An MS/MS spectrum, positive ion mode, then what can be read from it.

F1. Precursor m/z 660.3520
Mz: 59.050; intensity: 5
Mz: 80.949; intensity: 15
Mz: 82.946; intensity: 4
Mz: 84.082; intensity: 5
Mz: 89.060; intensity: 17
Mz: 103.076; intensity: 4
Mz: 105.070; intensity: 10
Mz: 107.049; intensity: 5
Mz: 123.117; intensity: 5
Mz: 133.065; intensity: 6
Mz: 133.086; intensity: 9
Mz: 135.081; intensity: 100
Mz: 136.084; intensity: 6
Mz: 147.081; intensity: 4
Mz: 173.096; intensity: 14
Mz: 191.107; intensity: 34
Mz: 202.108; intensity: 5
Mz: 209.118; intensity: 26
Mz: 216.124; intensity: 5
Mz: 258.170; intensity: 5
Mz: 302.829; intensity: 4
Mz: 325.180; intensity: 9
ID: Tentative composition C39H50NO8+. It comes off at 1.6 min.
Peaks:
325.180 C21H25O3+
258.170 C13H24NO4+
216.124 C10H18NO4+
209.118 C12H17O3+
202.108 C9H16NO4+
191.107 C12H15O2+
173.096 C12H13O+
147.081 C10H11O+
135.081 C9H11O+
133.065 C9H9O+
107.049 C7H7O+
105.070 C8H9+
84.082 C5H10N+
59.050 C3H7O+

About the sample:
Organism or sample type: Mus musculus
Acquired on: Q Exactive Plus
Strain: Neuro-2a
Treatment: acetamiprid
Material: cells
Study: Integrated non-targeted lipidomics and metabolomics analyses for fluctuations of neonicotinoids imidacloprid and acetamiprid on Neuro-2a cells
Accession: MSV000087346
